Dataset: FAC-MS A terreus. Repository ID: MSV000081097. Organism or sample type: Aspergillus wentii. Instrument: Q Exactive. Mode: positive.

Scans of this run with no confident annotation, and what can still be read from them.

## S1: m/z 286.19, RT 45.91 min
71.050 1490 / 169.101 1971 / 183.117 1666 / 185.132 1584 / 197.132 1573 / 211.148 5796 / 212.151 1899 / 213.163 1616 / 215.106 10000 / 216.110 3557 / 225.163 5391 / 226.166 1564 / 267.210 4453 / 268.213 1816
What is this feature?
Best ion formula, uncertain: C19H25O2+. The selected precursor is its M+1 isotope peak. Estimated probability 0.77.

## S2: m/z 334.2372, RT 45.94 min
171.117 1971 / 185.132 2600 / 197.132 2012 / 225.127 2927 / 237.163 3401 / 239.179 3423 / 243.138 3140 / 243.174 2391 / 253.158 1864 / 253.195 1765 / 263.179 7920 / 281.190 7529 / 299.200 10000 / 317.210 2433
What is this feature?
By mass alone: 171.117 C13H15+.

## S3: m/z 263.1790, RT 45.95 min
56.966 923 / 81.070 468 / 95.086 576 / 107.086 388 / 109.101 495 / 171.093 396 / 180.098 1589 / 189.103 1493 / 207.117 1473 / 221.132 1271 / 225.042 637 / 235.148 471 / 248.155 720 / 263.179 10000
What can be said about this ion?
By mass alone: 109.101 C8H13+, 107.086 C8H11+, 95.086 C7H11+.

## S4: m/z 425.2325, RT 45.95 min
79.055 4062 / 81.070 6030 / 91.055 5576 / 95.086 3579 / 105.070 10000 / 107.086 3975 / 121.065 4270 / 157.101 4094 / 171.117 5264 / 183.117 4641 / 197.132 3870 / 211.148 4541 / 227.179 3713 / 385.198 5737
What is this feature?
By mass alone: 171.117 C13H15+, 157.101 C12H13+, 121.065 C8H9O+, 107.086 C8H11+, 105.070 C8H9+, 95.086 C7H11+.

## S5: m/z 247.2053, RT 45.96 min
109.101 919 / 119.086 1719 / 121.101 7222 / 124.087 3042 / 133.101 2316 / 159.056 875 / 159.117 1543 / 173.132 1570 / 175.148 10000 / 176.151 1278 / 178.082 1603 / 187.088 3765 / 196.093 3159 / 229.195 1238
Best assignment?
By mass alone: 173.132 C13H17+, 159.117 C12H15+, 133.101 C10H13+, 119.086 C9H11+, 109.101 C8H13+.

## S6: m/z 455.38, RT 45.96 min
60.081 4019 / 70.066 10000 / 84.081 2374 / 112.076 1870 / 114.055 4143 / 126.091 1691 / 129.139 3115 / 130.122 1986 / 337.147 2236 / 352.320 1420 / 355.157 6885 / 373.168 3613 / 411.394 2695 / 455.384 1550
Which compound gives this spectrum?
By mass alone: 130.122 C7H16NO+, 129.139 C7H17N2+, 126.091 C7H12NO+, 114.055 C5H8NO2+, 112.076 C6H10NO+.

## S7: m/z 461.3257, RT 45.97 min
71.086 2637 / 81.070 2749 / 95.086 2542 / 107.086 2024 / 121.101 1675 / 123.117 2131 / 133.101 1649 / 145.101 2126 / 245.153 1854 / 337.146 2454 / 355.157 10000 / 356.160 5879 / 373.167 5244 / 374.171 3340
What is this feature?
By mass alone: 145.101 C11H13+, 133.101 C10H13+, 123.117 C9H15+, 107.086 C8H11+, 95.086 C7H11+.

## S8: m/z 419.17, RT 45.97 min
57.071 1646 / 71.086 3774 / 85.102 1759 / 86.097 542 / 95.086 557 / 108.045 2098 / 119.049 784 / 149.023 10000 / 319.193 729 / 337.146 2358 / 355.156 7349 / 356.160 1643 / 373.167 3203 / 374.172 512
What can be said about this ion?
By mass alone: 108.045 C6H6NO+, 95.086 C7H11+.
